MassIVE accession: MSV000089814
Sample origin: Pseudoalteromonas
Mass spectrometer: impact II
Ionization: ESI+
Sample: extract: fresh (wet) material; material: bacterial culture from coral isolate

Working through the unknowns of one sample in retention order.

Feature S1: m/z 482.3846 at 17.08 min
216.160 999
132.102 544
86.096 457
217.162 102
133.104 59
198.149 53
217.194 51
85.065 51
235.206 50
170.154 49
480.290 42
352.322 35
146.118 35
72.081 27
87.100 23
Tentative formulas, best first: C28H52NO5+, score 0.72. If C28H52NO5+: assigned ions: 235.206 C16H27O+, 217.194 C16H25+, 216.160 C11H22NO3+, 198.149 C11H20NO2+, 170.154 C10H20NO+, 132.102 C6H14NO2+, 86.096 C5H12N+, 85.065 C5H9O+. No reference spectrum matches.

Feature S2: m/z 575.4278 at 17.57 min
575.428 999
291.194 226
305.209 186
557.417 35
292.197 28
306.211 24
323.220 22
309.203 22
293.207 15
Best ion formula, uncertain: C33H60NaO6+.
Assigned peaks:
575.428 C33H60NaO6+ precursor
557.417 C33H58NaO5+
309.203 C16H30NaO4+
305.209 C17H30NaO3+
293.207 C16H30NaO3+
291.194 C16H28NaO3+

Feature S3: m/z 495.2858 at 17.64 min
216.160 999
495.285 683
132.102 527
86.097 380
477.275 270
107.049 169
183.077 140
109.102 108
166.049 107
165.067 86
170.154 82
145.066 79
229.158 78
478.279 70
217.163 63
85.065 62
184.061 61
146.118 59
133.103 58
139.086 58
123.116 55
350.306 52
C29H39N2O5+; most likely C29H38N2O5 as [M+H]+. No structure assigned. This scan alone may not settle the call.
Ranked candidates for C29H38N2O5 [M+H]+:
Ikarugamycin epoxide, CCC1C(C)CC2C3CC4C=CC(O)=C5C(=O)NC(CCCNC(=O)C=CCC4C3C3OC3C12)C5=O: 14%
Xanthobaccin C, CCC1CC2CC3C4CC=CC(=O)NCCCC5NC(=O)C(=C5O)C(=O)C=CC4CC(=O)C3C2C1C: 11%
not listed: 75%
Assigned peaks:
495.285 C29H39N2O5+ precursor
477.275 C29H37N2O4+
229.158 C16H21O+
216.160 C11H22NO3+
184.061 C8H10NO4+
183.077 C8H11N2O3+
170.154 C10H20NO+
166.049 C8H8NO3+
165.067 C8H9N2O2+
146.118 C7H16NO2+
139.086 C7H11N2O+
132.102 C6H14NO2+
123.116 C9H15+
109.102 C8H13+
107.049 C7H7O+
86.097 C5H12N+
85.065 C5H9O+

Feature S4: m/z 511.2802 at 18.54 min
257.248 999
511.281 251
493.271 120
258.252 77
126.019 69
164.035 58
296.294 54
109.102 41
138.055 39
C29H39N2O6+; most likely C29H38N2O6 as [M+H]+. No structure assigned.

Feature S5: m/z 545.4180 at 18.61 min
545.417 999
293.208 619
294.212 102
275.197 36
Best ion formula, uncertain: C32H58NaO5+.
Assigned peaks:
545.417 C32H58NaO5+ precursor
293.208 C16H30NaO3+
275.197 C16H28NaO2+

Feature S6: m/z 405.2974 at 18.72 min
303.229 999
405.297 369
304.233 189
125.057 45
Best ion formula, uncertain: C23H42NaO4+. Class: Fatty Acyls.
Ranked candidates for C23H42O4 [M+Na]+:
1,5-dihydroxypentyl (9Z,12Z)-octadeca-9,12-dienoate, CCCCCC=CCC=CCCCCCCCC(=O)OC(O)CCCCO: 11%
not listed: 89%
Assigned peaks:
405.297 C23H42NaO4+ precursor
303.229 C18H32NaO2+
125.057 C5H10NaO2+

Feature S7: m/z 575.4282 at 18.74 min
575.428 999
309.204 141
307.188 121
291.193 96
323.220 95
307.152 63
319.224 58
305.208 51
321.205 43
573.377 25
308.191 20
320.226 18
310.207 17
Best ion formula, uncertain: C33H60NaO6+. This ion alone may not settle the call.
Assigned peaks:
575.428 C33H60NaO6+ precursor
323.220 C17H32NaO4+
319.224 C18H32NaO3+
307.188 C16H28NaO4+
307.152 C15H24NaO5+
305.208 C17H30NaO3+
291.193 C16H28NaO3+

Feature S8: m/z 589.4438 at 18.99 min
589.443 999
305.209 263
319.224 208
Best ion formula, uncertain: C34H62NaO6+.
Assigned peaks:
589.443 C34H62NaO6+ precursor
319.224 C18H32NaO3+
305.209 C17H30NaO3+
